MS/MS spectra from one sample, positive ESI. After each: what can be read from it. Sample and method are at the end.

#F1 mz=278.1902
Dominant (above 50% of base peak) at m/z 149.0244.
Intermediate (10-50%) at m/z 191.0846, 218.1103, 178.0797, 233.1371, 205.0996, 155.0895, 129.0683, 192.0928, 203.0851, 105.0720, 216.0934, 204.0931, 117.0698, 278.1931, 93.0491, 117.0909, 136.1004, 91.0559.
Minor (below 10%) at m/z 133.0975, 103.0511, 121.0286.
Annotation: Ion formula C20H24N+; adduct and structure open. A better scan would help confirm this. Much of the strong signal is not assigned to this ion. RT 8.2 min.

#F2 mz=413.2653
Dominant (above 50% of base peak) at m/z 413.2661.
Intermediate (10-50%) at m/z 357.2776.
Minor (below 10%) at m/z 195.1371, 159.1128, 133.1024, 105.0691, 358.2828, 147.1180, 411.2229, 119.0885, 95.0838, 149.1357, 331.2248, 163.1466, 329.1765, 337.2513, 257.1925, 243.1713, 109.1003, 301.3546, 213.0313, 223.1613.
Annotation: Best ion formula, uncertain: C24H38NaO4+. RT 6.1 min.

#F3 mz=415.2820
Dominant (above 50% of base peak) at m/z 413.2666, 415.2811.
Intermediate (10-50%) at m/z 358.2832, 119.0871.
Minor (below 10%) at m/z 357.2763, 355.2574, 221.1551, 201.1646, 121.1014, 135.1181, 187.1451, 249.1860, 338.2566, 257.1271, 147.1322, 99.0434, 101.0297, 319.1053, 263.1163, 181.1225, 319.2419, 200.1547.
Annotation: Best ion formula, uncertain: C24H40NaO4+. RT 6.1 min.

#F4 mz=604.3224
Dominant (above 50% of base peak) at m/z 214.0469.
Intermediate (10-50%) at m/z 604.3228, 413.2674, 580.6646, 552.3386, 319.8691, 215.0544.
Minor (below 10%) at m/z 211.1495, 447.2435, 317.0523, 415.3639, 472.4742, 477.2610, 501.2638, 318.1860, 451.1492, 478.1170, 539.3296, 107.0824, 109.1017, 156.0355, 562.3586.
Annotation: Likely formula C34H47NO7 ([M+Na]+, ion C34H47NNaO7+). This ion alone may not settle the call. (p = 0.79). RT 6.2 min.
Peak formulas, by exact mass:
m/z 604.3228 C34H47NNaO7+ (precursor)
m/z 215.0544 C9H11O6+
m/z 214.0469 C10H9NNaO3+
m/z 211.1495 C16H19+
m/z 109.1017 C8H13+

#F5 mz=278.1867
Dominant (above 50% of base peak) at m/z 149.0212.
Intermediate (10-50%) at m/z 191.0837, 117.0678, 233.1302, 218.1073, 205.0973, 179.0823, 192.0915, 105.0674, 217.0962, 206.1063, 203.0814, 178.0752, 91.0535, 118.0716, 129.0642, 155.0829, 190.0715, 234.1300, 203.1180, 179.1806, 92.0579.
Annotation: Best ion formula, uncertain: C15H24N3O2+. RT 9.8 min.

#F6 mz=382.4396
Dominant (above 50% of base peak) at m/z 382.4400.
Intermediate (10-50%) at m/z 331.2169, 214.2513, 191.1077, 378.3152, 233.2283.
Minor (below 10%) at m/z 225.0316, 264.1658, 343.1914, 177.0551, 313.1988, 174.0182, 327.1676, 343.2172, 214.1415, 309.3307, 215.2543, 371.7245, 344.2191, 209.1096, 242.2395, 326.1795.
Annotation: Best ion formula, uncertain: C26H56N+. A better scan would help confirm this. RT 8.4 min.

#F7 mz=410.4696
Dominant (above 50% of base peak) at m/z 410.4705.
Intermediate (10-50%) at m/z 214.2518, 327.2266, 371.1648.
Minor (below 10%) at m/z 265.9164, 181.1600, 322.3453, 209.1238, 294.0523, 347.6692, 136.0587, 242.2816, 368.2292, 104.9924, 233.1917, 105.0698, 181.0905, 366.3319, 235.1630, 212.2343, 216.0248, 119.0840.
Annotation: Best ion formula, uncertain: C28H60N+. A better scan would help confirm this. RT 8.8 min.

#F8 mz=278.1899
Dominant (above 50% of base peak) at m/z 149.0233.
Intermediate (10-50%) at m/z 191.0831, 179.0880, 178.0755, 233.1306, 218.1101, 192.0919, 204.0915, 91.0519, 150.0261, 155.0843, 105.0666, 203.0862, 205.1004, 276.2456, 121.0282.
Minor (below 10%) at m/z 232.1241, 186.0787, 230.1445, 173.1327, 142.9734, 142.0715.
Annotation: Ion formula C20H24N+; adduct and structure open. Much of the strong signal is not assigned to this ion. RT 7.7 min.

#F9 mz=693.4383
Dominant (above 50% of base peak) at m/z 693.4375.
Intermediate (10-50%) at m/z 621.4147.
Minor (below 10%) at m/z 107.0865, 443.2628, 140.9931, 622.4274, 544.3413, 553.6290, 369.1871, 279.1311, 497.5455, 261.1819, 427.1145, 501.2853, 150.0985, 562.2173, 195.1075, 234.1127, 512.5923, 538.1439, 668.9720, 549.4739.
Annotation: Best ion formula, uncertain: C33H66NaO13+. This ion alone may not settle the call. RT 6.0 min.

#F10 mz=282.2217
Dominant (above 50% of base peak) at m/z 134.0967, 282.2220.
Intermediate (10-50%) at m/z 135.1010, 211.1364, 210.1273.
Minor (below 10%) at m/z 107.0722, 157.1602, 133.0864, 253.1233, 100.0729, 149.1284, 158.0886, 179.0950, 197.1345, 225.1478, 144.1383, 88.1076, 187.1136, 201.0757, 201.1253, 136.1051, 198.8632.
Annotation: Tentatively DBDPA, CC(C)(C)c1ccc(Nc2ccc(C(C)(C)C)cc2)cc1 or a related isomer (C20H27N, [M+H]+). (p = 0.59). RT 8.3 min.
Ranked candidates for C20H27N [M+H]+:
DBDPA, CC(C)(C)c1ccc(Nc2ccc(C(C)(C)C)cc2)cc1 0.43
N-phenyl-4-(2,4,4-trimethylpentan-2-yl)aniline, CC(C)(C)CC(C)(C)c1ccc(Nc2ccccc2)cc1 0.36
other 0.21
Peak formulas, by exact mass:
m/z 282.2220 C20H28N+ (precursor)
m/z 210.1273 C15H16N+ (C5H12 lost)
m/z 134.0967 C9H12N+ (C11H16 lost)

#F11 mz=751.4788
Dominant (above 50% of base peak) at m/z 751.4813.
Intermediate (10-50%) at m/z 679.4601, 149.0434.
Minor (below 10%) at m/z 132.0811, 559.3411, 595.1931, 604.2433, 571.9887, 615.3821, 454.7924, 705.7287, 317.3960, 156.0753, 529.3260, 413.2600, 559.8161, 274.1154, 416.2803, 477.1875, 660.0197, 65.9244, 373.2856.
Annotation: Best ion formula, uncertain: C36H72NaO14+. This ion alone may not settle the call. RT 6.2 min.

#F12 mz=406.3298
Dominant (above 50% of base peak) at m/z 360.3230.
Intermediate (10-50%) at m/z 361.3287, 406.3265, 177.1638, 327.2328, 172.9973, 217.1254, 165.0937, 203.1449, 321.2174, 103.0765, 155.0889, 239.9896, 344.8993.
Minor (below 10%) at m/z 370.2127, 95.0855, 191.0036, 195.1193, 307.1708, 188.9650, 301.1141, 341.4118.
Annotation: Best ion formula, uncertain: C25H44NO3+. RT 8.5 min.

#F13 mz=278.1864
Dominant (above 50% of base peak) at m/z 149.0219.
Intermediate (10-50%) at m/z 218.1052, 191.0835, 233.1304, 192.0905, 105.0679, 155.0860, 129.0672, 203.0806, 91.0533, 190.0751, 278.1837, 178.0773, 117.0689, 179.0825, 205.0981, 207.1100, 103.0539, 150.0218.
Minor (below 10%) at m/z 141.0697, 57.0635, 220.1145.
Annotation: Tentative formulas, best first: C15H24N3O2+, score 0.18. By mass alone: 155.0860 C12H11+, 141.0697 C11H9+, 103.0539 C8H7+. RT 9.3 min.

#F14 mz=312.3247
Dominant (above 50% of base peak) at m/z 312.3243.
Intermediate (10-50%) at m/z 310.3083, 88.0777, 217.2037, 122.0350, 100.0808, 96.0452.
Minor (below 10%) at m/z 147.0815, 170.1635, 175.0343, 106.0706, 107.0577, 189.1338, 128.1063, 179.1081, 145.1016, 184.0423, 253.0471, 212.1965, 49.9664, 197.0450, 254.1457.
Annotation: Best ion formula, uncertain: C20H42NO+. The call may need more than this one scan. RT 8.9 min.

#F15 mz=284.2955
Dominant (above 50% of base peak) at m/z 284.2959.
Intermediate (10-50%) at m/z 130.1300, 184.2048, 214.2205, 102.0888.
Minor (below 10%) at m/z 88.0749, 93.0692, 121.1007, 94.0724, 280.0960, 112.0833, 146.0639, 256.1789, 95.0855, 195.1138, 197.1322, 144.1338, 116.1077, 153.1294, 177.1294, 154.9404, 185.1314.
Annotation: Best ion formula, uncertain: C18H38NO+. RT 8.5 min.

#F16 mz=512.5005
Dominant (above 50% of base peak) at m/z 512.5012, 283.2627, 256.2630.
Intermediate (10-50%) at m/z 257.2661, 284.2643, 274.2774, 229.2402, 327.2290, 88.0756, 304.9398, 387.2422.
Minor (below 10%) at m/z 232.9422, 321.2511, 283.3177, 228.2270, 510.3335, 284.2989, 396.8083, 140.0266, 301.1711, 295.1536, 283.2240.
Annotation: Ion formula C32H66NO3+; adduct and structure open. A better scan would help confirm this. RT 9.1 min.

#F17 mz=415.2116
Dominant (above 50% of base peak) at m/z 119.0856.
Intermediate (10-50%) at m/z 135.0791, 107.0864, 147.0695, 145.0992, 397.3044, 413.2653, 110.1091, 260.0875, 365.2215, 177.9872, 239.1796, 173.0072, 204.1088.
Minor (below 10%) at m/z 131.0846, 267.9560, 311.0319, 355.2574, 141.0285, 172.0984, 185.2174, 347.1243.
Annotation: Best ion formula, uncertain: C24H31O6+. (p = 0.87). RT 5.9 min.
Ranked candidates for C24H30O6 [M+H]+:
Dimethyldibenzylidene sorbitol, Cc1ccc(C2OC3COC(c4ccc(C)c(C)c4)OC3C(C(O)CO)O2)cc1C 0.10
other 0.90
Peak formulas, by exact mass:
m/z 239.1796 C18H23+ (C6H8O6 lost)
m/z 173.0072 C6H5O6+
m/z 135.0791 C9H11O+
m/z 131.0846 C10H11+
m/z 119.0856 C9H11+
m/z 107.0864 C8H11+

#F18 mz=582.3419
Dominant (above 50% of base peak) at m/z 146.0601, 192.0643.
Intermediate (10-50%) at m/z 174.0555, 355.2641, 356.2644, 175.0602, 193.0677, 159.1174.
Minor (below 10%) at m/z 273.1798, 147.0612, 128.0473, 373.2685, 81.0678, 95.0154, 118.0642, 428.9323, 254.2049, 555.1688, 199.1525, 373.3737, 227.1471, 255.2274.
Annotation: Likely formula C34H47NO7 ([M+H]+, ion C34H48NO7+). A better scan would help confirm this. (p = 0.91). RT 6.2 min.
Ranked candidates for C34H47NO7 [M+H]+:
CC(CCC(=O)O)C1CCC2C3C(O)CC4CC(OC(=O)CC5C(=O)Nc6ccccc65)CCC4(C)C3CC(O)C12C (in silico) 0.15
other 0.85
Peak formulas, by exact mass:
m/z 355.2641 C24H35O2+
m/z 192.0643 C10H10NO3+
m/z 174.0555 C10H8NO2+
m/z 159.1174 C12H15+
m/z 146.0601 C9H8NO+
m/z 118.0642 C8H8N+

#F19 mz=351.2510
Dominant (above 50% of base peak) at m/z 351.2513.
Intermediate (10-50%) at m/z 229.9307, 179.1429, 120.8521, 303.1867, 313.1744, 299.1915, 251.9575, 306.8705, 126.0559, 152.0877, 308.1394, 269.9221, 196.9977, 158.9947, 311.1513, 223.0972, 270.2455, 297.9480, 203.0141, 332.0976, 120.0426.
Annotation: Ion formula C19H36NaO4+; adduct and structure open. This ion alone may not settle the call. Much of the strong signal is not assigned to this ion. RT 6.5 min.

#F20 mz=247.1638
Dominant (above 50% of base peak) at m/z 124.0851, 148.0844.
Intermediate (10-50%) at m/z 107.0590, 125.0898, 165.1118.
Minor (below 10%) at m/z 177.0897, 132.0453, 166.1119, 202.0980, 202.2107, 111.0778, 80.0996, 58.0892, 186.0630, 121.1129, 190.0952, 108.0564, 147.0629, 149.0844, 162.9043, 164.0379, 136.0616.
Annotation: Best ion formula, uncertain: C11H23N2O4+. A better scan would help confirm this. RT 9.3 min.

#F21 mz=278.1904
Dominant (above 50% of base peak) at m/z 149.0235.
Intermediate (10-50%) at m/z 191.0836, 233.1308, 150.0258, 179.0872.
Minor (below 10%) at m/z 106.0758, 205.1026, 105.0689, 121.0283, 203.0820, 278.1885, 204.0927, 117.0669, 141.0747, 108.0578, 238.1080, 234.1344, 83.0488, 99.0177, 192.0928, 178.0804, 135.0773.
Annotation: Best ion formula, uncertain: C20H24N+. Much of the strong signal is not assigned to this ion. RT 7.1 min.

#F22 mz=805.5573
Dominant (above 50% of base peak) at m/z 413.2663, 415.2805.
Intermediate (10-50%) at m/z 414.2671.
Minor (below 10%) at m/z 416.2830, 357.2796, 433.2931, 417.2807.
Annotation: Tentatively CC(CCC(=O)O)C1CCC2C3C(O)CC4CC(OC(=O)CCC(C)C5CCC6C7C(O)CC8CC(O)CCC8(C)C7CC(O)C56C)CCC4(C)C3CCC12C or a related isomer (C48H78O8, [M+Na]+). This ion alone may not settle the call. (p = 0.51). RT 6.1 min.
Peak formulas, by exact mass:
m/z 415.2805 C24H40NaO4+
m/z 357.2796 C24H37O2+

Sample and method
Sample origin: Mus musculus
Instrument: maXis
This injection: material: feces; method: C18 reverse phase, positive ESI LC-MS/MS
Repository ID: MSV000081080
